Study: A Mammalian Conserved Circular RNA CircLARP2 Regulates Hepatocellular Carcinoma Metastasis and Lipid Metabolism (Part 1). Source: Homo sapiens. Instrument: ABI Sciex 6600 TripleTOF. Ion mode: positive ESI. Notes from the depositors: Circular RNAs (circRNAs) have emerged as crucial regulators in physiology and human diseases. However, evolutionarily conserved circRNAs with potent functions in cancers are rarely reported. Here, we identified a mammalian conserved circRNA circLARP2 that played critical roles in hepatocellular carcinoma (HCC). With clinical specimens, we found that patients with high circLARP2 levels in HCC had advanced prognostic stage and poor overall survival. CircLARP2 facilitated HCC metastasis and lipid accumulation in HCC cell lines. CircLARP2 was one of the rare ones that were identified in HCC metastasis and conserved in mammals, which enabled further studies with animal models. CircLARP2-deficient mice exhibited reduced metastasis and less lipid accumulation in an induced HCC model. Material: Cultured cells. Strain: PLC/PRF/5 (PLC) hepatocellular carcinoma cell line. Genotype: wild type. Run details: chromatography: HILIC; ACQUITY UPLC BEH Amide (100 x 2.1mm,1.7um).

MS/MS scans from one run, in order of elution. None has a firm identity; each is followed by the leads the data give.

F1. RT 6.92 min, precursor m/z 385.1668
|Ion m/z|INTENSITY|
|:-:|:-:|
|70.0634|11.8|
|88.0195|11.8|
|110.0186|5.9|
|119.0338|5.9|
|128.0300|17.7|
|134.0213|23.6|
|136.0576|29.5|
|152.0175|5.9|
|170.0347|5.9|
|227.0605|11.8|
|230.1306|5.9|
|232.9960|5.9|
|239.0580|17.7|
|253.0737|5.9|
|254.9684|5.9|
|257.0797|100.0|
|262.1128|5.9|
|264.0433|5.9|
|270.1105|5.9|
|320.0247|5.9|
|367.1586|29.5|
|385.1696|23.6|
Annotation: Ion C14H26N4NaO7+, likely [M+Na]+ of C14H26N4O7; structure open. Another ion of the same compound would help confirm this.
Fragment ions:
134.0213: C5H5NNaO2+
227.0605: C4H11N4O7+ loss of C10H15Na
230.1306: C13H16N3O+ loss of CH10NNaO6
253.0737: C4H14N4NaO7+ loss of C10H12
367.1586: C14H24N4NaO6+ loss of H2O
385.1696: C14H26N4NaO7+ (precursor)

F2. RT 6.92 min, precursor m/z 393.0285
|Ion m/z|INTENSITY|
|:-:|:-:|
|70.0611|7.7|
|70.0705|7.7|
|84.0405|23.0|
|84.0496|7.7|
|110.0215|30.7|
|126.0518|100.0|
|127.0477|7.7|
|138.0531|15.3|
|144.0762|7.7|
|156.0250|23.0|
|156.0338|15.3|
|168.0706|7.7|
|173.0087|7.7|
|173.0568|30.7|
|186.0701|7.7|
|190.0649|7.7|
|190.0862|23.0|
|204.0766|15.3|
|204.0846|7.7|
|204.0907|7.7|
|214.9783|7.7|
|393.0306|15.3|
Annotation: [M+K]+ of C10H18N4O6S2; a weak lead is Cys-Gly disulfide, NC(CSSCC(N)C(=O)NCC(=O)O)C(=O)NCC(=O)O or something close to it. Likely class: Carboxylic acids and derivatives. Another ion of the same compound would help confirm this.
Fragment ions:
144.0762: C5H10N3O2+
190.0649: C6H12N3O2S+
204.0907: C9H15KN3+ loss of CH3NO6S2
393.0306: C10H18KN4O6S2+ (precursor)

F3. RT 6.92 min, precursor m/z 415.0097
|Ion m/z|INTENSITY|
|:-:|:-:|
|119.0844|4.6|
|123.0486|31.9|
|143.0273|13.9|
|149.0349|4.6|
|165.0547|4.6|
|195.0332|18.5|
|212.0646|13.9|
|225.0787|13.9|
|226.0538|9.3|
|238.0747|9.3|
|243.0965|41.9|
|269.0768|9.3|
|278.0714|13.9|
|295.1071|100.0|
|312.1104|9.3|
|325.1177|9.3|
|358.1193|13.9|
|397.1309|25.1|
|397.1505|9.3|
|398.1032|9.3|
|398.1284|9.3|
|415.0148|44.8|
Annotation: Best ion formula, uncertain: C10H17KN4NaO6S2+. Another ion of the same compound would help confirm this. The spectrum may be mixed.

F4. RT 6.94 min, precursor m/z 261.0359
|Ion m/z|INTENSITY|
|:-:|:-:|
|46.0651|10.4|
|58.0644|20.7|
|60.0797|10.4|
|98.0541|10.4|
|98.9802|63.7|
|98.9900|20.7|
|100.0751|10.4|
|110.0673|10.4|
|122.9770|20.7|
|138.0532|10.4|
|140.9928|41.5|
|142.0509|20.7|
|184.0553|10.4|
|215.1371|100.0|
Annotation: Fragments with one fitting formula: 60.0797 C3H10N+, 58.0644 C3H8N+, 46.0651 C2H8N+. The spectrum may be mixed.

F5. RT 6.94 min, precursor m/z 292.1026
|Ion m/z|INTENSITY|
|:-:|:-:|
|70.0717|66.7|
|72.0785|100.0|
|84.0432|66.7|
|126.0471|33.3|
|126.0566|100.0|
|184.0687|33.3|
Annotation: Best ion formula, uncertain: C11H18NO8+. Another ion of the same compound would help confirm this. Some main peaks are unassigned, so the spectrum may be mixed.

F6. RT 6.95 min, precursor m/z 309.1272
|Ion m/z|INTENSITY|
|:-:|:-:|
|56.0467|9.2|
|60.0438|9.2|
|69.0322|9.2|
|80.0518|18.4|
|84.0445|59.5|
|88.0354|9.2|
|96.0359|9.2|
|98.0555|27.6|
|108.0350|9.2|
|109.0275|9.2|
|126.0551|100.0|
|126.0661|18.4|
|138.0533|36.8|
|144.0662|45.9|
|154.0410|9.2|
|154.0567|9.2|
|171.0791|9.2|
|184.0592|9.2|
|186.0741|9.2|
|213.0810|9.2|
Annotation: Ion C11H21N2O8+, likely [M+H]+ of C11H20N2O8; structure open.
Chance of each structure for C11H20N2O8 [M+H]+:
Tn Antigen, CC(=O)NC1C(OCC(N)C(=O)O)OC(CO)C(O)C1O, p=0.43
none of these, p=0.57
Fragment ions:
60.0438: C2H6NO+
69.0322: C4H5O+
84.0445: C4H6NO+
109.0275: C6H5O2+
126.0551: C6H8NO2+ loss of C5H13NO6
144.0662: C6H10NO3+ loss of C5H11NO5
184.0592: C8H10NO4+ loss of C3H11NO4

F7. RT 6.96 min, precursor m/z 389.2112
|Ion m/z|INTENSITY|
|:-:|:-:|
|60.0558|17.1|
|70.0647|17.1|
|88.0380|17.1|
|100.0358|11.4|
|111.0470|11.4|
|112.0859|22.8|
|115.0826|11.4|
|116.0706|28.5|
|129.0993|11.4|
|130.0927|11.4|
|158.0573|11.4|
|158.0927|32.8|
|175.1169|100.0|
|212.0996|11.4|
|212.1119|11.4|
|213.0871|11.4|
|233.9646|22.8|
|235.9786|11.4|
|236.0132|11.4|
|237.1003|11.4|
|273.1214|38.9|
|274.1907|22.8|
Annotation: Fragments with one fitting formula: 116.0706 C5H10NO2+, 88.0380 C3H6NO2+, 70.0647 C4H8N+. Possible markers: 70.0647 (proline immonium).

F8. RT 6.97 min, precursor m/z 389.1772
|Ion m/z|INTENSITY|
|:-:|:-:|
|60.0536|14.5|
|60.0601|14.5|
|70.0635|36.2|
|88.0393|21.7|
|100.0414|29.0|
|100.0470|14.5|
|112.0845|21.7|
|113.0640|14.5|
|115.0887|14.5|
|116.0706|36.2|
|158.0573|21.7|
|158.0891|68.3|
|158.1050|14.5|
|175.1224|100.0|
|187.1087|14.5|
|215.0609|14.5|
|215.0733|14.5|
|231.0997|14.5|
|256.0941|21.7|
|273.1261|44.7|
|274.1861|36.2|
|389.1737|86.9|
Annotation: Fragments with one fitting formula: 116.0706 C5H10NO2+, 88.0393 C3H6NO2+.

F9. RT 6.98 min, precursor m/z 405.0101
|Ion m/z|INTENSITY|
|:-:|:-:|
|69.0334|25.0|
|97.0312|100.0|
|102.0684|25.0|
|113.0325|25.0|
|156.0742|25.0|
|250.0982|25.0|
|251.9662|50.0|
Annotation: Tentatively Uridine 5'-diphosphate, O=c1ccn(C2OC(COP(=O)(O)OP(=O)(O)O)C(O)C2O)c(=O)[nH]1 (C9H14N2O12P2, [M+H]+).

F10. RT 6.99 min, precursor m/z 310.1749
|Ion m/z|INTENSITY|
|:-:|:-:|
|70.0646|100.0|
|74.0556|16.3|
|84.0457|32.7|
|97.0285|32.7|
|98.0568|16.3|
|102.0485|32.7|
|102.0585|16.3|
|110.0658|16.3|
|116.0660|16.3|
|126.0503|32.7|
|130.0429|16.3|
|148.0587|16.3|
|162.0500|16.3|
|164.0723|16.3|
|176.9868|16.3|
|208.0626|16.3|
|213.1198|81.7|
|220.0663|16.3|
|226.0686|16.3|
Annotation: Best ion formula, uncertain: C15H24N3O4+. This spectrum alone may not be enough to confirm it. Some main peaks are unassigned, so the spectrum may be mixed.

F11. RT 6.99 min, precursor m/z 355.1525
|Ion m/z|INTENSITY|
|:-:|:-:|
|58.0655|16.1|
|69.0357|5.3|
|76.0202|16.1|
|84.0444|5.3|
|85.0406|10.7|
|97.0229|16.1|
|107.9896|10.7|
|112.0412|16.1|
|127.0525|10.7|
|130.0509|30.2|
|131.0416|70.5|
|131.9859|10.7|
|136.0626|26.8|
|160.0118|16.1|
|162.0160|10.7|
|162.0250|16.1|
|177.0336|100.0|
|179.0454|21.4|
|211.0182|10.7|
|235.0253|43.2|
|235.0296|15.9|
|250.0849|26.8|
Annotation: Ion C14H23N6O3S+, likely [M]+ of C14H23N6O3S; structure open. This scan alone may not settle the call.
Chance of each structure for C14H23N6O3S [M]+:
S-Adenosylmethioninamine, C[S+](CCCN)CC1OC(n2cnc3c(N)ncnc32)C(O)C1O, p=0.39
none of these, p=0.61
Fragment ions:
58.0655: C3H8N+
76.0202: C2H6NS+
84.0444: C4H6NO+
85.0406: C3H5N2O+
130.0509: C5H8NO3+
136.0626: C5H6N5+
179.0454: C8H7N2O3+ loss of C6H16N4S
211.0182: C8H7N2O3S+ loss of C6H16N4

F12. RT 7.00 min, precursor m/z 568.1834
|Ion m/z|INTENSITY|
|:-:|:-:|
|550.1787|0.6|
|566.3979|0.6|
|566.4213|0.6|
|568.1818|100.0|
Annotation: Best ion formula, uncertain: C20H35NNaO16+. Another ion of the same compound would help confirm this.

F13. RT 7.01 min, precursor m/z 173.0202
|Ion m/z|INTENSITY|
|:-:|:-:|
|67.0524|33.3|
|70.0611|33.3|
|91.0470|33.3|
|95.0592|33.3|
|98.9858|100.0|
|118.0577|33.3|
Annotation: Best ion formula, uncertain: C3H10O6P+. Some main peaks are unassigned, so the spectrum may be mixed.

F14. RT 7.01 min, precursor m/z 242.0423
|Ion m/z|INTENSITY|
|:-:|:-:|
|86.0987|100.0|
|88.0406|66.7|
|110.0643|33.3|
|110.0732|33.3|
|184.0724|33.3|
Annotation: The ion is C6H13NO7P+. Another ion of the same compound would help confirm this. Some main peaks are unassigned, so the spectrum may be mixed.

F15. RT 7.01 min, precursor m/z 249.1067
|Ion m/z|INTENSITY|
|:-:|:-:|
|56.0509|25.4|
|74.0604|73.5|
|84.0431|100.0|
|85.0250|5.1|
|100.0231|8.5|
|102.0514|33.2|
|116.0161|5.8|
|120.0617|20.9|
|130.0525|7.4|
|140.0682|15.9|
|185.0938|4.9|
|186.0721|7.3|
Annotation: Ion C9H17N2O6+, likely [M+H]+ of C9H16N2O6; structure open. Likely class: Carboxylic acids and derivatives. This scan alone may not settle the call.
Chance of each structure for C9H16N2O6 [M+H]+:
gamma-glutamylthreonine, CC(O)C(NC(=O)CCC(N)C(=O)O)C(=O)O, p=0.24
none of these, p=0.76
Fragment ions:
74.0604: C3H8NO+ loss of C6H9NO5
84.0431: C4H6NO+ loss of C5H11NO5

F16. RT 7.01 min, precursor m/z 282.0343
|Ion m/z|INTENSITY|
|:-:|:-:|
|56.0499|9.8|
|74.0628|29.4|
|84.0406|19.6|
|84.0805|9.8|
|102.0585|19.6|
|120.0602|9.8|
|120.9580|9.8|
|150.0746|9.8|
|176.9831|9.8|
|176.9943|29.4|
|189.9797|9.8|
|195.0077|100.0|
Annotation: Best ion formula, uncertain: C6H14NNaO8P+. Some main peaks are unassigned, so the spectrum may be mixed.

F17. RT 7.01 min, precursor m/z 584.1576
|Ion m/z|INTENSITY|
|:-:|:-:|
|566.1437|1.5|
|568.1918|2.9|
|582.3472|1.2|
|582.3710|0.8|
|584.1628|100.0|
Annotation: Best ion formula, uncertain: C20H35KNO16+. Another ion of the same compound would help confirm this.

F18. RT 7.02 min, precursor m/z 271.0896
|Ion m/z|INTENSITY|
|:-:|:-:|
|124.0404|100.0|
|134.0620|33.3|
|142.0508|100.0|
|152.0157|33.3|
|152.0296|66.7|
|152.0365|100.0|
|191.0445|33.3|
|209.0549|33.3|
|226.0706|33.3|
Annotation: The ion is C9H16N2NaO6+. Another ion of the same compound would help confirm this.

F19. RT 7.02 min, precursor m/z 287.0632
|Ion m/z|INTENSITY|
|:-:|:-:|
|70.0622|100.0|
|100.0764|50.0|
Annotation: The ion is C9H16KN2O6+. Another ion of the same compound would help confirm this.

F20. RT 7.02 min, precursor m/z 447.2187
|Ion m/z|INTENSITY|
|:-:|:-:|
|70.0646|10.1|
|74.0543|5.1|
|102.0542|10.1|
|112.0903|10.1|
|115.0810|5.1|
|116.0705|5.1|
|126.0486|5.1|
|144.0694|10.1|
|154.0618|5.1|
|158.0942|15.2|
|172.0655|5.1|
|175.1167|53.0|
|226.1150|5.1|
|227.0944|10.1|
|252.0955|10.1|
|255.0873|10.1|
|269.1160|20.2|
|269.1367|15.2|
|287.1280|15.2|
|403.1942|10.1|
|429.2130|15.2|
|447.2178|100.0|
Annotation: Fragments with one fitting formula: 116.0705 C5H10NO2+, 102.0542 C4H8NO2+, 70.0646 C4H8N+. Possible markers: 70.0646 (proline immonium).

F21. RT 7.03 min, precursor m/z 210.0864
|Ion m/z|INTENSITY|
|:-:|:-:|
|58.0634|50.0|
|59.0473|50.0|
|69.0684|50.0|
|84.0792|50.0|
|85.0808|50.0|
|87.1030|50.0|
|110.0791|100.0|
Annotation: Best ion formula, uncertain: C9H12N3O3+. Another ion of the same compound would help confirm this. Some main peaks are unassigned, so the spectrum may be mixed.

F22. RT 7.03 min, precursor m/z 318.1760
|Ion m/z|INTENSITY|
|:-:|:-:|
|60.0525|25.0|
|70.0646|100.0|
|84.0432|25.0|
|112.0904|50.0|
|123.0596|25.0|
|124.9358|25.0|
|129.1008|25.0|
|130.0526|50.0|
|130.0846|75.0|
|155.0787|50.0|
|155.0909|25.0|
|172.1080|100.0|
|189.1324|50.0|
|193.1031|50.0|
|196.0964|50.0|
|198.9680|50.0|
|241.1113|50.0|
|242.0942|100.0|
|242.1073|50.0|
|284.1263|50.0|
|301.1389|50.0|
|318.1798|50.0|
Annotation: Best ion formula, uncertain: C12H24N5O5+.
